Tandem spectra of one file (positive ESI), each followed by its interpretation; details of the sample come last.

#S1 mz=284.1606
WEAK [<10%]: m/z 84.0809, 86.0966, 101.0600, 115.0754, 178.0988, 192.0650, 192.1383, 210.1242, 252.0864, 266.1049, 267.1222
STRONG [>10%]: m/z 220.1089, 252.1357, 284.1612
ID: Small ions: 115.0754 C6H11O2+, 101.0600 C5H9O2+, 86.0966 C5H12N+, 84.0809 C5H10N+. Commonly read as 84.0809 (lysine or pipecolate immonium), though other structures fit. Observed at 269 s.

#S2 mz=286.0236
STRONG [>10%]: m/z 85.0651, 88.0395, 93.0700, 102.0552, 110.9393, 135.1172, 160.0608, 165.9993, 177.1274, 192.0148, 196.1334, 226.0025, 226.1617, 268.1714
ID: Neutral losses: C2H4O2 to 226.0025. Small ions: 160.0608 C6H10NO4+, 102.0552 C4H8NO2+, 88.0395 C3H6NO2+, 85.0651 C5H9O+. Observed at 245 s.

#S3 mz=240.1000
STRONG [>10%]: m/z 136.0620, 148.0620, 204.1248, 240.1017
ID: Ion formula probably C10H19KNO3+. This ion alone may not settle the call. Some main peaks are unassigned, so the spectrum may be mixed. Observed at 270 s.

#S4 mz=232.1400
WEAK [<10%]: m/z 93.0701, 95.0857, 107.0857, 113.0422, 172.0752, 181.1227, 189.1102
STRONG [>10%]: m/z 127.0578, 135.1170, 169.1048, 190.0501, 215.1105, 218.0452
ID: No annotation. Observed at 296 s.

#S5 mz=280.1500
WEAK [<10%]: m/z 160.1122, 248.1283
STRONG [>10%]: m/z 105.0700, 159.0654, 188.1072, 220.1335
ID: Small ions: 159.0654 C7H11O4+. Observed at 280 s.

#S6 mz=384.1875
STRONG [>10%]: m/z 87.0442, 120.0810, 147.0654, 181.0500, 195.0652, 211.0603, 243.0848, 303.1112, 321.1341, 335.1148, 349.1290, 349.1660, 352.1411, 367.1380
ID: Small ions: 147.0654 C6H11O4+, 120.0810 C8H10N+, 87.0442 C4H7O2+. Commonly read as 120.0810 (phenylalanine immonium), though other structures fit. Observed at 289 s.

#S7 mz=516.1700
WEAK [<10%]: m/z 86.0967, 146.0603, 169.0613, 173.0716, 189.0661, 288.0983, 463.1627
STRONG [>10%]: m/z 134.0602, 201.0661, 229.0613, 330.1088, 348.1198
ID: Small ions: 169.0613 C7H9N2O3+, 86.0967 C5H12N+. Observed at 265 s.

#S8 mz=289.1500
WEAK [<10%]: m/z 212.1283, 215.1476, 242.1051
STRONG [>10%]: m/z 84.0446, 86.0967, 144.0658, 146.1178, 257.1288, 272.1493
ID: Small ions: 146.1178 C7H16NO2+, 144.0658 C6H10NO3+, 86.0967 C5H12N+, 84.0446 C4H6NO+. Commonly read as 86.0967 (leucine or isoleucine immonium), 84.0446 (glutamate or glutamine fragment), though other structures fit. Observed at 250 s.

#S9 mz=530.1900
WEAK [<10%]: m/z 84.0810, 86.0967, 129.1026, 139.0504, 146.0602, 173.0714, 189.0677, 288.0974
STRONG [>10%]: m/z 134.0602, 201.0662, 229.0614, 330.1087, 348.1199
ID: Small ions: 139.0504 C6H7N2O2+, 86.0967 C5H12N+. Observed at 279 s.

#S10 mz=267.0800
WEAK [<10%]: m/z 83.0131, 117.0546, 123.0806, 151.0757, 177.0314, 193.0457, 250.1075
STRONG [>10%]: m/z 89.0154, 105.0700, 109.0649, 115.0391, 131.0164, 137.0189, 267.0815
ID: Formula candidates: C12H15N2O3S+ (score 0.25, explains 59%). Small ions: 151.0757 C9H11O2+, 123.0806 C8H11O+, 115.0391 C5H7O3+, 109.0649 C7H9O+, 105.0700 C8H9+, 83.0131 C4H3O2+. Observed at 247 s.

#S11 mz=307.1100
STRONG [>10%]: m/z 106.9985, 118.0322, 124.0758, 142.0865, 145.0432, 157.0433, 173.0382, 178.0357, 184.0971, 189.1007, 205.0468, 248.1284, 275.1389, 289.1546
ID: Small ions: 142.0865 C7H12NO2+, 124.0758 C7H10NO+. Observed at 245 s.

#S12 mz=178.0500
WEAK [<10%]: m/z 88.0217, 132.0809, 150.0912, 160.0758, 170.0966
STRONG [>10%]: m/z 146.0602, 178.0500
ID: Ion formula C9H8NO3+; adduct and structure open. Observed at 286 s.

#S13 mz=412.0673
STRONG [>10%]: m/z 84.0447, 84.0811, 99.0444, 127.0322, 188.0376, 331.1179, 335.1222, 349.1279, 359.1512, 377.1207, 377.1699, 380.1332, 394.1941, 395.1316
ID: Small ions: 99.0444 C5H7O2+, 84.0811 C5H10N+, 84.0447 C4H6NO+. Commonly read as 84.0811 (lysine or pipecolate immonium), 84.0447 (glutamate or glutamine fragment), though other structures fit. Observed at 249 s.

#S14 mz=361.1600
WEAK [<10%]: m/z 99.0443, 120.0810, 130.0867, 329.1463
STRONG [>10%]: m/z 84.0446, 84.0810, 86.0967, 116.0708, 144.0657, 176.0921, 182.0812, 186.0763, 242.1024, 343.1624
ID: Formula candidates: C15H25N2O8+ (score 0.08, explains 84%). Small ions: 144.0657 C6H10NO3+, 130.0867 C6H12NO2+, 120.0810 C8H10N+, 116.0708 C5H10NO2+, 99.0443 C5H7O2+, 86.0967 C5H12N+, 84.0810 C5H10N+, 84.0446 C4H6NO+. Commonly read as 84.0446 (glutamate or glutamine fragment), though other structures fit. Observed at 240 s.

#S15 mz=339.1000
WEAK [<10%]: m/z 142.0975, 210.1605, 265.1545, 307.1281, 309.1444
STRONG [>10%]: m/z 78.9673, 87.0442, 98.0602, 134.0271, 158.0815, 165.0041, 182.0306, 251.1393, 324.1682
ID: Small ions: 158.0815 C7H12NO3+, 98.0602 C5H8NO+, 87.0442 C4H7O2+. Observed at 242 s.

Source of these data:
Source given for the study: environmental samples
Acquired on: Q Exactive
Study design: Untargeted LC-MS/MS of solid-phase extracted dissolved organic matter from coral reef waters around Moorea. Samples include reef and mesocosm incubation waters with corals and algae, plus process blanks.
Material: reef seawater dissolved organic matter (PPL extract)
Extract: solid-phase extraction (PPL)
Setting: coral reef, Moorea
Project: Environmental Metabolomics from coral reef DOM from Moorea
